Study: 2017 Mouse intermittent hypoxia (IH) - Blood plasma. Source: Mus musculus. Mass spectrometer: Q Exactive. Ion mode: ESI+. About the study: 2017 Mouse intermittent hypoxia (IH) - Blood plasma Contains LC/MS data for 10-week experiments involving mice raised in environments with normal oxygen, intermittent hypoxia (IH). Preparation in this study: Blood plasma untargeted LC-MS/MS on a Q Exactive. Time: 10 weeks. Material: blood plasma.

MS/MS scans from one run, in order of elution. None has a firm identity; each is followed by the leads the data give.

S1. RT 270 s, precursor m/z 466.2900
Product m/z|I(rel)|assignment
184.074|100.0|C5H15NO4P+
104.107|75.5|C5H14NO+
86.097|17.7|C5H12N+
466.293|8.0|precursor
250.178|7.0|
185.077|6.6|
125.000|6.2|C2H6O4P+
448.283|5.0|C22H43NO6P+
60.081|5.0|C3H10N+
105.111|3.9|
283.227|2.3|
251.181|1.9|
449.286|1.1|
87.100|1.0|
Call: C22H45NO7P+; most likely C22H44NO7P as [M+H]+. No structure assigned. Class: Glycerophospholipids. (p = 0.92)

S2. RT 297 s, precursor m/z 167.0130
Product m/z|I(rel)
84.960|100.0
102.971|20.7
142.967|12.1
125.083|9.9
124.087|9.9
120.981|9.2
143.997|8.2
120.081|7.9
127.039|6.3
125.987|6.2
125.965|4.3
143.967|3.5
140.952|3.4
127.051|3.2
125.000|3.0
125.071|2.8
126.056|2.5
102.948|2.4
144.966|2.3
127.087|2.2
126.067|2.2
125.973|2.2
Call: Reads as calcium adduct ion (CaC5H7N2O2+). (p = 0.86)

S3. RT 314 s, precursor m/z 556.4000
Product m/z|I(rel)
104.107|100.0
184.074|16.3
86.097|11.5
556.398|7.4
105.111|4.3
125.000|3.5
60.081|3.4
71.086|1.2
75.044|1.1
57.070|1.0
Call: Low-mass fragments fit 104.107 C5H14NO+, 86.097 C5H12N+. Often a marker: 104.107 (choline); isomers are possible. Ranked ion formulas (unconfirmed): C34H54NO5+ 0.75; C27H59NO8P+ 0.12. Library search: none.

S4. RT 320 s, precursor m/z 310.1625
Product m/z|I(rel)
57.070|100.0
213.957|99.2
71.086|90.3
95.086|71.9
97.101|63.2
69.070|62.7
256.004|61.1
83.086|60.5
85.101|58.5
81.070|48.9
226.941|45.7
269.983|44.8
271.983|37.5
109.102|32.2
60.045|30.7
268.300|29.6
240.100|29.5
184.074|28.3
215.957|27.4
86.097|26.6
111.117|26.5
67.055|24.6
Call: Low-mass fragments fit 111.117 C8H15+, 109.102 C8H13+, 97.101 C7H13+, 95.086 C7H11+, 86.097 C5H12N+, 85.101 C6H13+, 83.086 C6H11+, 81.070 C6H9+, 71.086 C5H11+, 69.070 C5H9+, 67.055 C5H7+, 60.045 C2H6NO+, 57.070 C4H9+. No formula scored well. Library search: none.

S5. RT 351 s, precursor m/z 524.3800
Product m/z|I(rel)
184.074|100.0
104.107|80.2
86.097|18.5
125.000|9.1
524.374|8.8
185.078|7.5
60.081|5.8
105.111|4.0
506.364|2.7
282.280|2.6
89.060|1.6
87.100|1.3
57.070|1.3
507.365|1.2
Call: Low-mass fragments fit 104.107 C5H14NO+, 86.097 C5H12N+, 60.081 C3H10N+. Often a marker: 104.107 (choline); isomers are possible. Ranked ion formulas (unconfirmed): C26H54NO9+ 0.68. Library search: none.

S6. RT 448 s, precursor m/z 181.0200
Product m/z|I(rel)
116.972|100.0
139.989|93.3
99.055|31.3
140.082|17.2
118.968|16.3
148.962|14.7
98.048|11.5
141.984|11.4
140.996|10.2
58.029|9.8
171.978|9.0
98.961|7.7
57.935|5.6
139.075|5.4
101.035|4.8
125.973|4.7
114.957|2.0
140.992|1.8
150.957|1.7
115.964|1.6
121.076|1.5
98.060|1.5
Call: No formula scored well. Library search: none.

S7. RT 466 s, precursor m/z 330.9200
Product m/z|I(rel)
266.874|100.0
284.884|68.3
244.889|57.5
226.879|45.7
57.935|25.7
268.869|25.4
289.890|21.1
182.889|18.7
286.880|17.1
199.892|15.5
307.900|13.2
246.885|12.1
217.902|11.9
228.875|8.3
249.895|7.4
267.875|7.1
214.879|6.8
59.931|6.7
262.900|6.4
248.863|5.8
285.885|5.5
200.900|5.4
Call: Reads as inorganic or metal-containing ion. (p = 0.80)

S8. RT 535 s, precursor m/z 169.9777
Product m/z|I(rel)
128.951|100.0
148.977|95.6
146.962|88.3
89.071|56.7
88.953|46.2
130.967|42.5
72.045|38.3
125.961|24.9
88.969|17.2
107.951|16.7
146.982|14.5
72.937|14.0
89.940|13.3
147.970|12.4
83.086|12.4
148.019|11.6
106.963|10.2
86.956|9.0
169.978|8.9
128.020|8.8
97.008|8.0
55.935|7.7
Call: Reads as inorganic or metal-containing ion. (p = 0.80)

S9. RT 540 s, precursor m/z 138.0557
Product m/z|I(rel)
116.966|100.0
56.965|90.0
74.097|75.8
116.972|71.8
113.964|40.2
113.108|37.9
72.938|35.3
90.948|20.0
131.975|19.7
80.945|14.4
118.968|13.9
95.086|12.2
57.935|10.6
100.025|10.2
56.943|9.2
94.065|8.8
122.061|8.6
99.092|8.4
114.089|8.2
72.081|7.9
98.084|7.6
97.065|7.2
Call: Ion formula probably C7H8NO2+. This spectrum alone may not be enough to confirm it. Some main peaks are unassigned, so the spectrum may be mixed.
